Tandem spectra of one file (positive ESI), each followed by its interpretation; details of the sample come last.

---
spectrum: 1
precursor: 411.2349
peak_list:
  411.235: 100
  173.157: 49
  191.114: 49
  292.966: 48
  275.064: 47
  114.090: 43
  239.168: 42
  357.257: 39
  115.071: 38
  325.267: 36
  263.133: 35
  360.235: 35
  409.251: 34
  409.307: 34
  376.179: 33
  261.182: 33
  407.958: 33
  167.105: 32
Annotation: Composition C20H36NaO7+; not identified further. Another ion of the same compound would help confirm this. Some main peaks are unassigned, so the spectrum may be mixed. RT = 5.8 min

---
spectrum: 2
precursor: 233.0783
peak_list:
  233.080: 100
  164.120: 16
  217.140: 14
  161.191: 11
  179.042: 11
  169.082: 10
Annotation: Ion formula probably C11H14NaO4+. A better scan would help confirm this. RT = 5.8 min

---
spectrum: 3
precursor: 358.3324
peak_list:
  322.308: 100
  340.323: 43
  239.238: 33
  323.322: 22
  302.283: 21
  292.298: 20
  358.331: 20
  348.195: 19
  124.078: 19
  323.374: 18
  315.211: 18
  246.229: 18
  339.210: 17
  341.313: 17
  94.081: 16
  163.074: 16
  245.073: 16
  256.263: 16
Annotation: Ion formula probably C21H44NO3+. Some main peaks are unassigned, so the spectrum may be mixed. RT = 5.9 min

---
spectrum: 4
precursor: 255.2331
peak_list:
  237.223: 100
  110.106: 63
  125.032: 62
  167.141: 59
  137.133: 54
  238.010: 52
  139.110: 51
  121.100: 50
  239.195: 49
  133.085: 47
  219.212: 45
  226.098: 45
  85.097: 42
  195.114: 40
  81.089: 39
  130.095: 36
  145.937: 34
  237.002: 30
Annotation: Mass differences fit H2O to 237.223, 2 H2O to 219.212. By mass alone: 137.133 C10H17+. RT = 5.9 min

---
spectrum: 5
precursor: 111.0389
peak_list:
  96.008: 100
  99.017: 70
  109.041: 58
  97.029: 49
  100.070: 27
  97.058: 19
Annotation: Unassigned. RT = 5.9 min

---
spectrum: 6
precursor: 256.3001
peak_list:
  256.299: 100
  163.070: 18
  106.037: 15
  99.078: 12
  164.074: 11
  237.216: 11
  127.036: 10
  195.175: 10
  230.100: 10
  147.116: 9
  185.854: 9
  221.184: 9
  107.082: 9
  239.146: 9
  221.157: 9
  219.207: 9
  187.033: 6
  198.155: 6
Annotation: Ion formula probably C17H38N+. A better scan would help confirm this. RT = 5.9 min

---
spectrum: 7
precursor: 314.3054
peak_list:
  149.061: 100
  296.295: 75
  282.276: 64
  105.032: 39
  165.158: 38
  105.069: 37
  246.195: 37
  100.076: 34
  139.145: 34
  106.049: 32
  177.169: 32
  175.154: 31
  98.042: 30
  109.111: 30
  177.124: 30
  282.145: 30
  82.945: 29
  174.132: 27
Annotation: Composition C19H40NO2+; not identified further. Some main peaks are unassigned, so the spectrum may be mixed. RT = 6.0 min

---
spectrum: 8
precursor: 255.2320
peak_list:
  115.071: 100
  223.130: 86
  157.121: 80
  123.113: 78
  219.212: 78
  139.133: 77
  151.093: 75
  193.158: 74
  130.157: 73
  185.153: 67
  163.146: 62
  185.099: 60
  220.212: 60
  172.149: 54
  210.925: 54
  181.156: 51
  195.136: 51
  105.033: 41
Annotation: Ion formula probably C16H31O2+. Some main peaks are unassigned, so the spectrum may be mixed. RT = 6.1 min

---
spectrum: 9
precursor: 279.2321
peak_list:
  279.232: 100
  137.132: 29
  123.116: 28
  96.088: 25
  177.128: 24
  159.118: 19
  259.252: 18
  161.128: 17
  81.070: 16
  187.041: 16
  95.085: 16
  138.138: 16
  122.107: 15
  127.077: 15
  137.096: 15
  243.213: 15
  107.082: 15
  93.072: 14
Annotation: Composition C18H31O2+; not identified further. RT = 6.1 min

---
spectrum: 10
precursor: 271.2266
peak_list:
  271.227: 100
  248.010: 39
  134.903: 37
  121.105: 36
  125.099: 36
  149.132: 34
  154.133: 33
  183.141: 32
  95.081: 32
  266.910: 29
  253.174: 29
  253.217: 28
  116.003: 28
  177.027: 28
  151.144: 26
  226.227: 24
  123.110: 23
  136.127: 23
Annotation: Ion formula probably C16H31O3+. Some main peaks are unassigned, so the spectrum may be mixed. RT = 6.1 min

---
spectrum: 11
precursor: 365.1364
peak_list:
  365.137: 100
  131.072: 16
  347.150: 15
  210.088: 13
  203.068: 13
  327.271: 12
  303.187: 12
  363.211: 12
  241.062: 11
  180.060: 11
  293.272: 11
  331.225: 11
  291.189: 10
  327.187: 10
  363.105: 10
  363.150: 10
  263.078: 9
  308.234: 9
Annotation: Ion formula probably C20H22NaO5+. A better scan would help confirm this. RT = 6.1 min

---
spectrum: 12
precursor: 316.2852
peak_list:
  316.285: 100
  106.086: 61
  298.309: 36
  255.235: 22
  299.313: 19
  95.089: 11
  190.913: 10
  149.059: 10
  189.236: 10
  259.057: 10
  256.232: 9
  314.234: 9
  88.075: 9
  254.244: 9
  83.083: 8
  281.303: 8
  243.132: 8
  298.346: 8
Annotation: Ion formula probably C18H38NO3+. RT = 6.2 min

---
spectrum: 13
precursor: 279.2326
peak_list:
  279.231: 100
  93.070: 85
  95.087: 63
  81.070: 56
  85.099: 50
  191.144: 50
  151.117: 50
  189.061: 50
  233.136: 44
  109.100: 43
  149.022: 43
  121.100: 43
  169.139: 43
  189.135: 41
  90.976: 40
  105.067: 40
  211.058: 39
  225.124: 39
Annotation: Likely formula C18H30O2 ([M+H]+, ion C18H31O2+). Some main peaks are unassigned, so the spectrum may be mixed. RT = 6.2 min

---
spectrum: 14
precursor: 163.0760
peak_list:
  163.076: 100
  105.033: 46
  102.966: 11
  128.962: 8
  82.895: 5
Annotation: Ion formula probably C10H11O2+. RT = 6.2 min.
Assigned peaks: m/z 105.033 C7H5O+; m/z 163.076 C10H11O2+ precursor
Candidates for C10H10O2 [M+H]+, with the chance of each: Benzoylacetone, CC(=O)CC(=O)c1ccccc1: 0.25; Allyl benzoate, C=CCOC(=O)c1ccccc1: 0.04; not listed: 0.71

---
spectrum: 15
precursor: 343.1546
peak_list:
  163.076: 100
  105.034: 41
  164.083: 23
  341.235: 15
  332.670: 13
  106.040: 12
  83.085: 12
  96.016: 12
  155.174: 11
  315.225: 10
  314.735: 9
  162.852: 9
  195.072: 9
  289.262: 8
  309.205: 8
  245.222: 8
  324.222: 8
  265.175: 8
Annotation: Tentatively Di(propylene glycol) dibenzoate, CC(COCC(C)OC(=O)c1ccccc1)OC(=O)c1ccccc1 (C20H22O5, [M+H]+). Class: Benzene and substituted derivatives. RT = 6.2 min.
Assigned peaks: m/z 83.085 C6H11+; m/z 105.034 C7H5O+; m/z 163.076 C10H11O2+; m/z 164.083 C10H12O2+•
Candidates for C20H22O5 [M+H]+, with the chance of each: Di(propylene glycol) dibenzoate, CC(COCC(C)OC(=O)c1ccccc1)OC(=O)c1ccccc1: 0.54; 2-(2-benzoyloxypropoxy)propyl benzoate, CC(COC(=O)c1ccccc1)OCC(C)OC(=O)c1ccccc1: 0.09; 3-(3-benzoyloxypropoxy)propyl benzoate, O=C(OCCCOCCCOC(=O)c1ccccc1)c1ccccc1: 0.07; not listed: 0.30

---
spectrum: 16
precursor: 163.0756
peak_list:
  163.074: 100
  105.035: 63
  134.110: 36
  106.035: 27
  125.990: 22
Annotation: Ion formula probably C10H11O2+. A better scan would help confirm this. Some main peaks are unassigned, so the spectrum may be mixed. RT = 6.2 min

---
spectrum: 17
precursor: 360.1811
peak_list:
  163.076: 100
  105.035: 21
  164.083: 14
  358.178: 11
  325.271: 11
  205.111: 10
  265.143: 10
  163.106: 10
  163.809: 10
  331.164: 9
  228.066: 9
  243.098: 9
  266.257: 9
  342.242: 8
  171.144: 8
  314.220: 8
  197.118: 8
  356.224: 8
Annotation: Ion formula probably C20H26NO5+. RT = 6.2 min.
Assigned peaks: m/z 163.076 C10H11O2+; m/z 164.083 C10H12O2+•; m/z 197.118 C11H17O3+; m/z 205.111 C12H15NO2+•; m/z 228.066 C13H10NO3+; m/z 265.143 C15H21O4+
Candidates for C20H22O5 [M+NH4]+, with the chance of each: Di(propylene glycol) dibenzoate, CC(COCC(C)OC(=O)c1ccccc1)OC(=O)c1ccccc1: 0.21; 2-(2-benzoyloxypropoxy)propyl benzoate, CC(COC(=O)c1ccccc1)OCC(C)OC(=O)c1ccccc1: 0.03; not listed: 0.76

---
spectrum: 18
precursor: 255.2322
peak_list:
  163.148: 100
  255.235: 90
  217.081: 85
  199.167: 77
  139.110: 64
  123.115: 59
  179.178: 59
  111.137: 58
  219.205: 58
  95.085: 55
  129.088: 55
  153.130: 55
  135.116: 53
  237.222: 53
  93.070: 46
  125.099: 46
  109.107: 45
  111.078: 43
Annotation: Mass differences fit H2O to 237.222. RT = 6.2 min

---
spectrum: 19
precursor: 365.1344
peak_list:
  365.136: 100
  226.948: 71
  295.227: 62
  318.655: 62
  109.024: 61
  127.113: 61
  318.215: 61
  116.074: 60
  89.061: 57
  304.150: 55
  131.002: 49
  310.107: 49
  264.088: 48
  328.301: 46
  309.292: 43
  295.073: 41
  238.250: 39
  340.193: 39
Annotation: Ion formula probably C20H22NaO5+. A better scan would help confirm this. Some main peaks are unassigned, so the spectrum may be mixed. RT = 6.2 min

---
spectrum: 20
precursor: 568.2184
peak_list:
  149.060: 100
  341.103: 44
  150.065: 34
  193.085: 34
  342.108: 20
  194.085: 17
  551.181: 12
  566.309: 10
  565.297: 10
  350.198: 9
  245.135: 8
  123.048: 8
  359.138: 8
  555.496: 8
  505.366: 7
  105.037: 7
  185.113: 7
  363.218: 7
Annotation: Likely formula C30H30O10 ([M+NH4]+, ion C30H34NO10+). Class: Benzene and substituted derivatives. A better scan would help confirm this. RT = 6.2 min.
Assigned peaks: m/z 149.060 C9H9O2+; m/z 193.085 C11H13O3+; m/z 341.103 C19H17O6+; m/z 350.198 C19H28NO5+
Candidates for C30H30O10 [M+NH4]+, with the chance of each: O=C(OCCOCCOC(=O)c1ccccc1C(=O)OCCOCCOC(=O)c1ccccc1)c1ccccc1 (in silico): 0.14; O=C(OCCOCCOC(=O)c1ccc(C(=O)OCCOCCOC(=O)c2ccccc2)cc1)c1ccccc1 (in silico): 0.05; not listed: 0.81

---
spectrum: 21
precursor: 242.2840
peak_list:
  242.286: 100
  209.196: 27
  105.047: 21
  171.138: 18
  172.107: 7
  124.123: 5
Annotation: Ion formula probably C16H36N+. RT = 6.2 min

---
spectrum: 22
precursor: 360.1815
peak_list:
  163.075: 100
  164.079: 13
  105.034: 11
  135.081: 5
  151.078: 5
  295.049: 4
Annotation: Ion formula probably C20H26NO5+. RT = 6.3 min.
Assigned peaks: m/z 105.034 C7H5O+; m/z 135.081 C9H11O+; m/z 163.075 C10H11O2+

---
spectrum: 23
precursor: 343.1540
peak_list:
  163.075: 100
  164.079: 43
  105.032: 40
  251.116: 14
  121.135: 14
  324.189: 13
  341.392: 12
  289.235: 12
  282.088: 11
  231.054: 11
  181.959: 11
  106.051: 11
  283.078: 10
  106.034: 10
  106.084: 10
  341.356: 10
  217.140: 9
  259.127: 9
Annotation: Tentatively Di(propylene glycol) dibenzoate, CC(COCC(C)OC(=O)c1ccccc1)OC(=O)c1ccccc1 (C20H22O5, [M+H]+). RT = 6.3 min.
Assigned peaks: m/z 105.032 C7H5O+; m/z 163.075 C10H11O2+; m/z 282.088 C17H14O4+•
Candidates for C20H22O5 [M+H]+, with the chance of each: Di(propylene glycol) dibenzoate, CC(COCC(C)OC(=O)c1ccccc1)OC(=O)c1ccccc1: 0.54; 3-(3-benzoyloxypropoxy)propyl benzoate, O=C(OCCCOCCCOC(=O)c1ccccc1)c1ccccc1: 0.07; 2-(2-benzoyloxypropoxy)propyl benzoate, CC(COC(=O)c1ccccc1)OCC(C)OC(=O)c1ccccc1: 0.07; not listed: 0.32

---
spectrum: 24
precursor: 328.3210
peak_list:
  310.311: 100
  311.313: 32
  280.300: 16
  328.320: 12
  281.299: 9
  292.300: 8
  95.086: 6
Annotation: Likely formula C20H41NO2 ([M+H]+, ion C20H42NO2+). RT = 6.3 min.
Assigned peaks: m/z 95.086 C7H11+; m/z 280.300 C19H38N+; m/z 292.300 C20H38N+; m/z 310.311 C20H40NO+; m/z 328.320 C20H42NO2+ precursor
Candidates for C20H41NO2 [M+H]+, with the chance of each: N,N-Dimethylsphingosine, CCCCCCCCCCCCCC=CC(O)C(CO)N(C)C: 0.09; 2-(methylamino)nonadec-4-ene-1,3-diol, CCCCCCCCCCCCCCC=CC(O)C(CO)NC: 0.04; not listed: 0.87

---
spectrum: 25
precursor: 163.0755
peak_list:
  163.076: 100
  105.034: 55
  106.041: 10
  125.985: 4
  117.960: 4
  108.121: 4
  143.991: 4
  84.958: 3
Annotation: Composition C10H11O2+; not identified further. A better scan would help confirm this. RT = 6.3 min.
Assigned peaks: m/z 105.034 C7H5O+; m/z 106.041 C7H6O+•; m/z 163.076 C10H11O2+ precursor
Candidates for C10H10O2 [M+H]+, with the chance of each: Benzoylacetone, CC(=O)CC(=O)c1ccccc1: 0.26; Allyl benzoate, C=CCOC(=O)c1ccccc1: 0.18; not listed: 0.56

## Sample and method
Organism listed for the study: Homo sapiens
Acquired on: maXis
Preparation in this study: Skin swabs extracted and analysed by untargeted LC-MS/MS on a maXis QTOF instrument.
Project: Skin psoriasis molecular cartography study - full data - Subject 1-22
Tags: Skin, Psoriasis
MassIVE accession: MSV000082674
